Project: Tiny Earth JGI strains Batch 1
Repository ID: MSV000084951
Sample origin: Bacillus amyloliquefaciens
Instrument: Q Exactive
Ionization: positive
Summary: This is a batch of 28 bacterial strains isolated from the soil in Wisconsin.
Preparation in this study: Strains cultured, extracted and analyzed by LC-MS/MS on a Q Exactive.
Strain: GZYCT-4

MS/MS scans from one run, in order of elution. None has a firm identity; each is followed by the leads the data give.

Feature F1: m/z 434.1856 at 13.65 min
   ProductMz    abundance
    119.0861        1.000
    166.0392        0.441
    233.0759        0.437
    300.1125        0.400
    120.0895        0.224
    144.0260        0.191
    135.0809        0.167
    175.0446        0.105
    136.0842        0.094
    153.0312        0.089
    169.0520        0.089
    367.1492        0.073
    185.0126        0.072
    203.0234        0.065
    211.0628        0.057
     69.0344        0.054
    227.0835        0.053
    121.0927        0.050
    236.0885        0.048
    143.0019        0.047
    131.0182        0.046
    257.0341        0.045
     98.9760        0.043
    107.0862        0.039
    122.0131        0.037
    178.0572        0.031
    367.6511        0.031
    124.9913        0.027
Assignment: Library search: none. Formula: undetermined. Fragments with one fitting formula: 135.0809 C9H11O+, 119.0861 C9H11+.

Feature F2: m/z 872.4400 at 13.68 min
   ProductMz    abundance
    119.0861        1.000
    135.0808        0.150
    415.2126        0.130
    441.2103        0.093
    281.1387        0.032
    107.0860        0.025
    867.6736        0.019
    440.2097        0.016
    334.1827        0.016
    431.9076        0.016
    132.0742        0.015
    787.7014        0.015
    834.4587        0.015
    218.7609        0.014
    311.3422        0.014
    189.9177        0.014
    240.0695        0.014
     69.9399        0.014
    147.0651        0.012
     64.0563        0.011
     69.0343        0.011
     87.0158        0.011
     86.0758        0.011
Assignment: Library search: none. Formula: undetermined. Fragments with one fitting formula: 135.0808 C9H11O+, 119.0861 C9H11+.

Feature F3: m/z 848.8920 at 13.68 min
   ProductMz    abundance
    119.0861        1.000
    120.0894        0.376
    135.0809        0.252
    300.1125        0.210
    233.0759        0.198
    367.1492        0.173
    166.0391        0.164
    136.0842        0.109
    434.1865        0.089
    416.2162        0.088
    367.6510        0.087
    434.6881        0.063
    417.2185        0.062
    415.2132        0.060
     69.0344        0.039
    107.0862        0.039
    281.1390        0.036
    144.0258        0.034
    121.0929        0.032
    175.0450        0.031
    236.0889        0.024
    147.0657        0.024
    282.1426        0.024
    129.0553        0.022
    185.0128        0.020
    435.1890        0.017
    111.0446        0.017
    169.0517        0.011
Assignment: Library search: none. Formula: undetermined. Fragments with one fitting formula: 135.0809 C9H11O+, 119.0861 C9H11+.

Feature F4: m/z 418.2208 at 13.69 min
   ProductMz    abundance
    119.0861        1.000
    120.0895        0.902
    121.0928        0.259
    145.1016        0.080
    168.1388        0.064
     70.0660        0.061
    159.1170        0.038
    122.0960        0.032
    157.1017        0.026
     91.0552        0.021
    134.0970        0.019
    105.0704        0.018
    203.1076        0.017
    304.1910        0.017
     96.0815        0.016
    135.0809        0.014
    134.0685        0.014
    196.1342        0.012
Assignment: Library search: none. Formula: undetermined. Fragments with one fitting formula: 168.1388 C10H18NO+, 145.1016 C11H13+, 119.0861 C9H11+.

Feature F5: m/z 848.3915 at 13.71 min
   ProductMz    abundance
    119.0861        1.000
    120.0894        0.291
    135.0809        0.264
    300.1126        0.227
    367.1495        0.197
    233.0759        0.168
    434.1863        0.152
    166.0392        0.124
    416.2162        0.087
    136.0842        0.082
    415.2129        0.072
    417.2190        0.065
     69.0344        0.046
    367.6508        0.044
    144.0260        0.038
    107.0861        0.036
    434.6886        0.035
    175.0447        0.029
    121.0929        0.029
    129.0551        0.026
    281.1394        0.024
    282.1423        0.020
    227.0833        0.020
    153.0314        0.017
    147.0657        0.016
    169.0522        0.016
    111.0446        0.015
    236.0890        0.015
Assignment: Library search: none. Formula: undetermined. Fragments with one fitting formula: 135.0809 C9H11O+, 119.0861 C9H11+.

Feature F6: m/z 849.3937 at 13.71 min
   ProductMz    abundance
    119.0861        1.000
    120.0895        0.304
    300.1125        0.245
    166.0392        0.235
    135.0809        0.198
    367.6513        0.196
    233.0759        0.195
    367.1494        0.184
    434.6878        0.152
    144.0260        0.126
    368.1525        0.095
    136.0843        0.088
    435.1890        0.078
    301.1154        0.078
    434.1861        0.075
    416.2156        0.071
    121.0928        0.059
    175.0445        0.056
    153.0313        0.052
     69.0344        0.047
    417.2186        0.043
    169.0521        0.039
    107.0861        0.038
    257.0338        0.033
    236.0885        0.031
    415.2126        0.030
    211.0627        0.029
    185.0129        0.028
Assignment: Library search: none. Formula: undetermined. Fragments with one fitting formula: 135.0809 C9H11O+, 119.0861 C9H11+.

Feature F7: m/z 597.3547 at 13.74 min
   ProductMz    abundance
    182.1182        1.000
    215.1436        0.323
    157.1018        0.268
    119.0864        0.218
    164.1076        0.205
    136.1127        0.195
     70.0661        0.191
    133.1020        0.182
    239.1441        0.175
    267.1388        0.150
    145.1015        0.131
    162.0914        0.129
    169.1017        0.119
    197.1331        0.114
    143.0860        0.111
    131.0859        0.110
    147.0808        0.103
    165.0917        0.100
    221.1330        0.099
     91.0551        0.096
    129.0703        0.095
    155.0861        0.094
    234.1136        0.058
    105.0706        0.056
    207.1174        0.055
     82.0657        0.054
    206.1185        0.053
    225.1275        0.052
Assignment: Tentative composition C34H49N2O7+. Confidence 0.63.
Fragment ions: 70.0661 C4H8N+; 82.0657 C5H8N+; 91.0551 C7H7+; 105.0706 C8H9+; 119.0864 C9H11+; 129.0703 C10H9+; 131.0859 C10H11+; 133.1020 C10H13+; 136.1127 C9H14N+; 143.0860 C11H11+; 145.1015 C11H13+; 147.0808 C10H11O+; 155.0861 C12H11+; 157.1018 C12H13+; 162.0914 C10H12NO+; 164.1076 C10H14NO+; 165.0917 C10H13O2+; 169.1017 C13H13+; 182.1182 C10H16NO2+; 197.1331 C15H17+; 206.1185 C12H16NO2+; 207.1174 C16H15+; 215.1436 C15H19O+; 221.1330 C17H17+; 225.1275 C16H17O+; 234.1136 C13H16NO3+; 239.1441 C17H19O+; 267.1388 C18H19O2+

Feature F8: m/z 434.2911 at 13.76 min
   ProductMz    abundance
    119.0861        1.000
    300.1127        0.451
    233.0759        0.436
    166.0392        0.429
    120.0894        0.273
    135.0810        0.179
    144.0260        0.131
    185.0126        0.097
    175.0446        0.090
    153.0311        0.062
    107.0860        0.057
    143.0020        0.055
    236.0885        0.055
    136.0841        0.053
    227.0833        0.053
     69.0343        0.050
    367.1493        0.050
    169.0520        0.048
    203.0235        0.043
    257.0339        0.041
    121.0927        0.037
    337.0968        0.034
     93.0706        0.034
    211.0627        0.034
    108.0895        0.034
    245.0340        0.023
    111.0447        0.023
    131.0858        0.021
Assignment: Tentative composition C25H40NO5+. Much of the strong signal is not assigned to this ion.

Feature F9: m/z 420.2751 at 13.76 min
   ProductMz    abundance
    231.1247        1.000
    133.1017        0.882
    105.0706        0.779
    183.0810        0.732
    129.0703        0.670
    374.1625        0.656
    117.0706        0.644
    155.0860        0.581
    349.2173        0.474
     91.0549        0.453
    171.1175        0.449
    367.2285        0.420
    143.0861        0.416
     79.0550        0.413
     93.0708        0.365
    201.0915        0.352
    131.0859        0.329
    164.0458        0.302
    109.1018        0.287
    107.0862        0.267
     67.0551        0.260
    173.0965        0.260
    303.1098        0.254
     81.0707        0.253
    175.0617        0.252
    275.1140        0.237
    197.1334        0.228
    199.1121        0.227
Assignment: The ion is C24H38NO5+. Confidence 0.99.
Fragment ions: 67.0551 C5H7+; 79.0550 C6H7+; 81.0707 C6H9+; 91.0549 C7H7+; 93.0708 C7H9+; 105.0706 C8H9+; 107.0862 C8H11+; 109.1018 C8H13+; 117.0706 C9H9+; 129.0703 C10H9+; 131.0859 C10H11+; 133.1017 C10H13+; 143.0861 C11H11+; 155.0860 C12H11+; 171.1175 C13H15+; 173.0965 C12H13O+; 175.0617 C7H11O5+; 183.0810 C13H11O+; 197.1334 C15H17+; 199.1121 C14H15O+; 201.0915 C13H13O2+; 349.2173 C24H29O2+; 367.2285 C24H31O3+

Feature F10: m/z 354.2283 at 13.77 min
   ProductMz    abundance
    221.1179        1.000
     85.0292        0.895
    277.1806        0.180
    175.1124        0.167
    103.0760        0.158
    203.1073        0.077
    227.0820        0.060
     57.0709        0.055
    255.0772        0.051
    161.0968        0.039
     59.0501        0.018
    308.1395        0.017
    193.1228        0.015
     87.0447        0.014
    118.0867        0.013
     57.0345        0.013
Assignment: Tentative composition C19H32NO5+. Confidence 0.80.
Fragment ions: 57.0709 C4H9+; 85.0292 C4H5O2+; 103.0760 C5H11O2+; 175.1124 C12H15O+; 221.1179 C13H17O3+; 277.1806 C17H25O3+

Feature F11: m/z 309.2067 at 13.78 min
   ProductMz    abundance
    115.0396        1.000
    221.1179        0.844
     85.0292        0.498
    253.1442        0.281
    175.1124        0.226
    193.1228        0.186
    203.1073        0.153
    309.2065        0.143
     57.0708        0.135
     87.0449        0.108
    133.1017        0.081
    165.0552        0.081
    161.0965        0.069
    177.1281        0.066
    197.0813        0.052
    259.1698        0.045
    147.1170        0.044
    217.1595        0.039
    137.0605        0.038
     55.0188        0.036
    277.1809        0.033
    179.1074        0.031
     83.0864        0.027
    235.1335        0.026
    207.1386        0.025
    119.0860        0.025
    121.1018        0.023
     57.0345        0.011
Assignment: C18H29O4+; most likely C18H28O4 as [M+H]+. No structure assigned. Confidence 0.83.
Fragment ions: 57.0708 C4H9+; 85.0292 C4H5O2+; 87.0449 C4H7O2+; 115.0396 C5H7O3+; 133.1017 C10H13+; 147.1170 C11H15+; 161.0965 C11H13O+; 165.0552 C9H9O3+; 175.1124 C12H15O+; 177.1281 C12H17O+; 193.1228 C12H17O2+; 197.0813 C10H13O4+; 221.1179 C13H17O3+; 253.1442 C14H21O4+; 259.1698 C17H23O2+; 309.2065 C18H29O4+ (precursor)

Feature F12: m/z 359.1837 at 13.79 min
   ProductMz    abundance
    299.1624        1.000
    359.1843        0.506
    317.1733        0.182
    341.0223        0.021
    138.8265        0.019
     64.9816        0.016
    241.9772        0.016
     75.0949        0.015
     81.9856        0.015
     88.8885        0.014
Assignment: C19H28NaO5+; most likely C19H28O5 as [M+Na]+. No structure assigned. Confidence 0.85.
Fragment ions: 299.1624 C17H24NaO3+; 317.1733 C17H26NaO4+; 359.1843 C19H28NaO5+ (precursor)

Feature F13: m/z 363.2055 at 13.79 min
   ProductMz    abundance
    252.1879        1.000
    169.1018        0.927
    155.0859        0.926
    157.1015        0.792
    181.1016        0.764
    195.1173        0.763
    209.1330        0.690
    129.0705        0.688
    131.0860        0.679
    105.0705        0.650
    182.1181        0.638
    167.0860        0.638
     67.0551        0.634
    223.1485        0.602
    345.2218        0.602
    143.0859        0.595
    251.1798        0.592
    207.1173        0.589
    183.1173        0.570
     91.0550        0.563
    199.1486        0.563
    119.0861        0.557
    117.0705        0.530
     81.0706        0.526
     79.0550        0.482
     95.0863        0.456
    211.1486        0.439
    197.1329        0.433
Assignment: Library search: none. Formula: undetermined. Fragments with one fitting formula: 169.1018 C13H13+, 157.1015 C12H13+, 155.0859 C12H11+, 143.0859 C11H11+, 131.0860 C10H11+, 129.0705 C10H9+, 119.0861 C9H11+, 117.0705 C9H9+, 105.0705 C8H9+, 95.0863 C7H11+, 91.0550 C7H7+, 81.0706 C6H9+, 79.0550 C6H7+. Often a marker: 91.0550 (benzyl or tropylium); isomers are possible.

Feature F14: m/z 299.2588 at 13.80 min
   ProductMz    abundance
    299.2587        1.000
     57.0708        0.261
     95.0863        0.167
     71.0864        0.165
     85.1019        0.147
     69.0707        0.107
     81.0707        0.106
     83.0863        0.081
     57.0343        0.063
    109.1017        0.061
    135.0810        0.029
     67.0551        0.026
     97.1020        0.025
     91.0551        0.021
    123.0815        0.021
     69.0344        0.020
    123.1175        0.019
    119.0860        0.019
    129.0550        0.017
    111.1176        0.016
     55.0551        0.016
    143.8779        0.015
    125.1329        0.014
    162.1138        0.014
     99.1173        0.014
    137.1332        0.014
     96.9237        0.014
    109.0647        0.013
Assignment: Likely the lipid MG 15:0 (C18H36O4, [M+H-H2O]+). Confidence 0.80.
Fragment ions: 55.0551 C4H7+; 57.0343 C3H5O+; 57.0708 C4H9+; 67.0551 C5H7+; 69.0344 C4H5O+; 69.0707 C5H9+; 71.0864 C5H11+; 81.0707 C6H9+; 83.0863 C6H11+; 85.1019 C6H13+; 91.0551 C7H7+; 95.0863 C7H11+; 97.1020 C7H13+; 99.1173 C7H15+; 109.0647 C7H9O+; 109.1017 C8H13+; 111.1176 C8H15+; 119.0860 C9H11+; 123.0815 C8H11O+; 123.1175 C9H15+; 125.1329 C9H17+; 129.0550 C6H9O3+; 135.0810 C9H11O+; 137.1332 C10H17+; 299.2587 C18H35O3+ (precursor)

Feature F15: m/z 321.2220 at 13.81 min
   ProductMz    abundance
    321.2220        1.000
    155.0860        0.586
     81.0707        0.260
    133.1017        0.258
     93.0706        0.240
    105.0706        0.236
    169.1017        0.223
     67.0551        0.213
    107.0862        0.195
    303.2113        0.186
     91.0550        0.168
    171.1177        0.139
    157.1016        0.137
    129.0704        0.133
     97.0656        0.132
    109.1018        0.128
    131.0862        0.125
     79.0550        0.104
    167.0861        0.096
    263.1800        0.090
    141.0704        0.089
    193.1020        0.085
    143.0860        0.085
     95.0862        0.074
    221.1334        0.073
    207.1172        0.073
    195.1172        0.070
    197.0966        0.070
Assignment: Tentative composition C23H29O+. Confidence 0.76.
Fragment ions: 67.0551 C5H7+; 79.0550 C6H7+; 81.0707 C6H9+; 91.0550 C7H7+; 93.0706 C7H9+; 95.0862 C7H11+; 97.0656 C6H9O+; 105.0706 C8H9+; 107.0862 C8H11+; 109.1018 C8H13+; 129.0704 C10H9+; 131.0862 C10H11+; 133.1017 C10H13+; 141.0704 C11H9+; 143.0860 C11H11+; 155.0860 C12H11+; 157.1016 C12H13+; 167.0861 C13H11+; 169.1017 C13H13+; 171.1177 C13H15+; 193.1020 C15H13+; 195.1172 C15H15+; 197.0966 C14H13O+; 207.1172 C16H15+; 221.1334 C17H17+; 263.1800 C20H23+; 303.2113 C23H27+; 321.2220 C23H29O+ (precursor)

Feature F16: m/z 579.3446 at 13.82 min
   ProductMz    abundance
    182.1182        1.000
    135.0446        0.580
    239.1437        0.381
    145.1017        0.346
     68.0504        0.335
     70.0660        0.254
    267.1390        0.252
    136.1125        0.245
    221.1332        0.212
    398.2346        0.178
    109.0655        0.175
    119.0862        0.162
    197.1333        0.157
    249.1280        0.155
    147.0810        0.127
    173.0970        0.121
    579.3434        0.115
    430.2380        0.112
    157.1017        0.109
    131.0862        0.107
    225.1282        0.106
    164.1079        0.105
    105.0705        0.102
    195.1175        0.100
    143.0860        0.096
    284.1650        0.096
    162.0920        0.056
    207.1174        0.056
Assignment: Tentative composition C34H47N2O6+. Confidence 0.81.
Fragment ions: 68.0504 C4H6N+; 70.0660 C4H8N+; 105.0705 C8H9+; 109.0655 C7H9O+; 119.0862 C9H11+; 131.0862 C10H11+; 135.0446 C8H7O2+; 136.1125 C9H14N+; 143.0860 C11H11+; 145.1017 C11H13+; 147.0810 C10H11O+; 157.1017 C12H13+; 162.0920 C10H12NO+; 164.1079 C10H14NO+; 173.0970 C12H13O+; 182.1182 C10H16NO2+; 195.1175 C15H15+; 197.1333 C15H17+; 207.1174 C16H15+; 221.1332 C17H17+; 225.1282 C16H17O+; 239.1437 C17H19O+; 249.1280 C18H17O+; 267.1390 C18H19O2+; 284.1650 C18H22NO2+; 398.2346 C24H32NO4+; 430.2380 C28H32NO3+; 579.3434 C34H47N2O6+ (precursor)

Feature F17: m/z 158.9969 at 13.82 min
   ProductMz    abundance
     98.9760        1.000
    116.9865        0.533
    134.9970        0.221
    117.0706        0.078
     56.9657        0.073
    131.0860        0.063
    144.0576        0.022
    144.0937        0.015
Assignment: Likely inorganic or metal-containing ion. Confidence 0.80.

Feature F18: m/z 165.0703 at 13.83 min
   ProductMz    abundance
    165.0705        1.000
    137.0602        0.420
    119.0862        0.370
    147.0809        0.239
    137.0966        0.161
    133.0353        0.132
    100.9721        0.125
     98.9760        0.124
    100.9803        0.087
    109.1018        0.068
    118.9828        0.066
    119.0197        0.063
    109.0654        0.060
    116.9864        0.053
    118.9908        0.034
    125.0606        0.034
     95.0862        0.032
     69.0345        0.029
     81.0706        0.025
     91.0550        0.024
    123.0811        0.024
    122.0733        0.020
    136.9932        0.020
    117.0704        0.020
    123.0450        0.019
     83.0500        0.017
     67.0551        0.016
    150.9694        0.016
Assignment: The ion is C13H9+. Another ion of the same compound would help confirm this. Much of the strong signal is not assigned to this ion.

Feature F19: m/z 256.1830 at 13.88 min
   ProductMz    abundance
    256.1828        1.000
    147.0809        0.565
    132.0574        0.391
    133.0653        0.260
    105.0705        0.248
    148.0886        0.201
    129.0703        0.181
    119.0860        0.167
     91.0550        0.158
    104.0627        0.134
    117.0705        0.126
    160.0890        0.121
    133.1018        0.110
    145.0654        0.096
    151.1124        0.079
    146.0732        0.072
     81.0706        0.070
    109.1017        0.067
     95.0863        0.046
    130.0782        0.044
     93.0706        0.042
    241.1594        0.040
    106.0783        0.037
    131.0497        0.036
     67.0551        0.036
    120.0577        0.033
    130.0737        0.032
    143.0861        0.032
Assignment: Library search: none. Formula: undetermined. Fragments with one fitting formula: 143.0861 C11H11+, 133.1018 C10H13+, 129.0703 C10H9+, 119.0860 C9H11+, 117.0705 C9H9+, 109.1017 C8H13+, 105.0705 C8H9+, 95.0863 C7H11+, 93.0706 C7H9+, 91.0550 C7H7+, 81.0706 C6H9+. Often a marker: 91.0550 (benzyl or tropylium); isomers are possible.
